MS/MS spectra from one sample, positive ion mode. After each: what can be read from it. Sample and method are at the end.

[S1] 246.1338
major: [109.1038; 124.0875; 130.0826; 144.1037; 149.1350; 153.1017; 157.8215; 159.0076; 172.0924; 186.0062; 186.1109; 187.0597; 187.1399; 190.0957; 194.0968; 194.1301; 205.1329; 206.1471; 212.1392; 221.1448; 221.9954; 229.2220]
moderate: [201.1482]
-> Precursor loses C3H9N to 187.0597, C2H4O2 to 186.1109. Retention 438 s.

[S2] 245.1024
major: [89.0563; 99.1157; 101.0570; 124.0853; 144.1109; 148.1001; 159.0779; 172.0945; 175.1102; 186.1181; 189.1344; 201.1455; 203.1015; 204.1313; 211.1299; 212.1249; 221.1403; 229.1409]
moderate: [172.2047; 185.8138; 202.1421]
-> By mass alone: 99.1157 C7H15+. Retention 456 s.

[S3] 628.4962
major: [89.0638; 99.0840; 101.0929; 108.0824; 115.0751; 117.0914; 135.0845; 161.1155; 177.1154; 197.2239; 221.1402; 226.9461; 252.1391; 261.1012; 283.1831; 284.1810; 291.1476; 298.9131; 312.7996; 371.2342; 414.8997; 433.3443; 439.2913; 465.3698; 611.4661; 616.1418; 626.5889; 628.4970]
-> Tentative composition C32H70NO10+. A better scan would help confirm this. Much of the strong signal is not assigned to this ion. Retention 444 s.

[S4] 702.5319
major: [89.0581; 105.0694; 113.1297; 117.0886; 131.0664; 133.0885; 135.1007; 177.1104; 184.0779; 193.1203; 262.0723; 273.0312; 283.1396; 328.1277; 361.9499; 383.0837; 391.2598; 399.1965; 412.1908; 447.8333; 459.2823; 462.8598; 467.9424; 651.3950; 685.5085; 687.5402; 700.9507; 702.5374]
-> Tentative composition C35H76NO12+. A better scan would help confirm this. Much of the strong signal is not assigned to this ion. Retention 421 s.

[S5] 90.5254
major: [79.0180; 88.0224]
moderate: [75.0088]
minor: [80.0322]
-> No annotation. Retention 326 s.

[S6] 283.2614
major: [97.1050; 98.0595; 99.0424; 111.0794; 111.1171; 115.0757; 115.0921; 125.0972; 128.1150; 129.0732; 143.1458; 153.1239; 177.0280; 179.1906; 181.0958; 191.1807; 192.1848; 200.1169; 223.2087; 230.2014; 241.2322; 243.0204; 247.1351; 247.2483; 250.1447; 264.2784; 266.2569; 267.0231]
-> Tentative composition C18H35O2+. A better scan would help confirm this. Much of the strong signal is not assigned to this ion. Retention 436 s.

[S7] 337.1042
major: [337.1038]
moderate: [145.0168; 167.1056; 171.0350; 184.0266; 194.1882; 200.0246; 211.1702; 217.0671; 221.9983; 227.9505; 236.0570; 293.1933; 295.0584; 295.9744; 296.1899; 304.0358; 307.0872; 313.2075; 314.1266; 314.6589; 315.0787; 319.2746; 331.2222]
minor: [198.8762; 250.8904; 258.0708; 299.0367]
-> Tentative composition C18H18NaO5+. Another ion of the same compound would help confirm this. Retention 329 s.

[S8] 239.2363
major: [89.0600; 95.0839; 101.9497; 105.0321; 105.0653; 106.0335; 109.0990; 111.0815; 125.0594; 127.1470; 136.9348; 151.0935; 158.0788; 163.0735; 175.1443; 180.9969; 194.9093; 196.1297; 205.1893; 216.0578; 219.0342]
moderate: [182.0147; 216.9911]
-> By mass alone: 127.1470 C9H19+. Retention 323 s.

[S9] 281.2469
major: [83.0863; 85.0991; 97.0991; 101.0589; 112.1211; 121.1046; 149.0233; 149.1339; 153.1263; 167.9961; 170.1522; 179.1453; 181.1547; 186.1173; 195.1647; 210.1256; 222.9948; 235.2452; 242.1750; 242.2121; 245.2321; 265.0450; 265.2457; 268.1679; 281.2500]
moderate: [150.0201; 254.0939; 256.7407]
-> Tentative composition C18H33O2+. A better scan would help confirm this. Much of the strong signal is not assigned to this ion. Retention 418 s.

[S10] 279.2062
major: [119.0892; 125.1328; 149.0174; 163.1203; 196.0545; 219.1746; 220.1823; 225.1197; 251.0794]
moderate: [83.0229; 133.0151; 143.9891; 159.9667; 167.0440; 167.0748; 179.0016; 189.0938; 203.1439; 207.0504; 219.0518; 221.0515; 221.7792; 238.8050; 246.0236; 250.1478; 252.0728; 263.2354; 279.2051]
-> By mass alone: 125.1328 C9H17+, 83.0229 C3H3N2O+. Retention 344 s.

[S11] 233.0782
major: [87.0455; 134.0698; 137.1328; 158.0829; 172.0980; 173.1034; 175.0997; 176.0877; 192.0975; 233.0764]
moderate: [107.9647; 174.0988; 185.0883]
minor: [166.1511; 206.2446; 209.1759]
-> By mass alone: 87.0455 C4H7O2+. Retention 470 s.

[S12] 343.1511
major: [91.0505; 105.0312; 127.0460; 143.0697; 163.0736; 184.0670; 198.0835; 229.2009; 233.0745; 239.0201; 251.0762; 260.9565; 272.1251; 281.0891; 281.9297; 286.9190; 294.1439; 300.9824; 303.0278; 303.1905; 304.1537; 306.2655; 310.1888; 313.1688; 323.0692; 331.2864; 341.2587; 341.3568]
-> Tentative composition C20H23O5+. A better scan would help confirm this. Much of the strong signal is not assigned to this ion. Retention 345 s.

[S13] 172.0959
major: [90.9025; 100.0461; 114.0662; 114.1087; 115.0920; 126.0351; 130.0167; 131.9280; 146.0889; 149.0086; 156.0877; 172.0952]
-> Tentative composition C8H14NO3+. A better scan would help confirm this. Much of the strong signal is not assigned to this ion. Retention 363 s.

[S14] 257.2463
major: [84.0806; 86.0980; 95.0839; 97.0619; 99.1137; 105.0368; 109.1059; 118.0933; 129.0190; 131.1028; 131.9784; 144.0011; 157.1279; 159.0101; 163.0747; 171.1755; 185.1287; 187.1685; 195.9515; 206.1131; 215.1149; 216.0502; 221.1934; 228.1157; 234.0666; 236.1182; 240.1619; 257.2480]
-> No confident match or formula. Retention 324 s.

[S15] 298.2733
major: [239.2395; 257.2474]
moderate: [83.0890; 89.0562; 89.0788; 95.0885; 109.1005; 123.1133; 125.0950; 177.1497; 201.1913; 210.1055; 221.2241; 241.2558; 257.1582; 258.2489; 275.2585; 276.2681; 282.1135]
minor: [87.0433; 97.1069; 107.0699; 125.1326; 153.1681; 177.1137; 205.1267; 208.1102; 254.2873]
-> Tentative composition C18H36NO2+. A better scan would help confirm this. Retention 467 s.
Fragment ions: 87.0433 C4H7O2+; 109.1005 C8H13+ (C10H23NO2 lost); 125.0950 C8H13O+ (C10H23NO lost); 125.1326 C9H17+ (C9H19NO2 lost); 239.2395 C16H31O+ (C2H5NO lost); 257.2474 C16H33O2+ (C2H3N lost)

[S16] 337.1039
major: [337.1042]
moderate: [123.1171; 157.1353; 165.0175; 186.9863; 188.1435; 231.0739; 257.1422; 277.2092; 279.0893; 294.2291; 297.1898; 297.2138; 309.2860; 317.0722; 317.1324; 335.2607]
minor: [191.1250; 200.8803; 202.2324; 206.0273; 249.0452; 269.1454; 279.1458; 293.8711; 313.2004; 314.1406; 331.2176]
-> Tentative composition C18H18NaO5+. Another ion of the same compound would help confirm this. Retention 364 s.

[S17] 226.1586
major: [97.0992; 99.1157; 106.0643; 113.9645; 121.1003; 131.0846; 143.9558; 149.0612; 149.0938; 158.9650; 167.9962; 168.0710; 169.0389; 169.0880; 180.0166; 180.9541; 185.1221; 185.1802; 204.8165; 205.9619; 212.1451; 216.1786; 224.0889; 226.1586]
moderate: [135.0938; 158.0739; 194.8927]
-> Precursor loses C3H9NO2 to 135.0938. Retention 413 s.

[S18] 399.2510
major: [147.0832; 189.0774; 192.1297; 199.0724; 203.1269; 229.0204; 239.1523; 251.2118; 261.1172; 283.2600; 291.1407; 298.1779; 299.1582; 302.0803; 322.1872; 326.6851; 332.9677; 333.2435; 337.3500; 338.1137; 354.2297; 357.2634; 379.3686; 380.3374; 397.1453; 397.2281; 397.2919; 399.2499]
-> Tentative composition C18H40O7P+. Much of the strong signal is not assigned to this ion. Retention 376 s.

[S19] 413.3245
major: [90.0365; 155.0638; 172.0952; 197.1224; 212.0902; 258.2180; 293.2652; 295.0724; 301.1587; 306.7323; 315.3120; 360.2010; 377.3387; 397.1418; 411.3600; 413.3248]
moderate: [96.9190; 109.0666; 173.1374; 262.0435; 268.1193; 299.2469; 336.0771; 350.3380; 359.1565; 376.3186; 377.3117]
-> Tentative composition C22H46NaO5+. Another ion of the same compound would help confirm this. Much of the strong signal is not assigned to this ion. Retention 452 s.

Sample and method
Source: Homo sapiens
Mass spectrometer: maXis (Bruker Daltonics maXis series)
Study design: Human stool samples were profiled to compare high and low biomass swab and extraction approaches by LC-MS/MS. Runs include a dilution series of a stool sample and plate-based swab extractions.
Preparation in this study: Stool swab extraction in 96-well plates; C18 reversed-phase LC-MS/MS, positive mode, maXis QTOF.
Material: human stool
Study: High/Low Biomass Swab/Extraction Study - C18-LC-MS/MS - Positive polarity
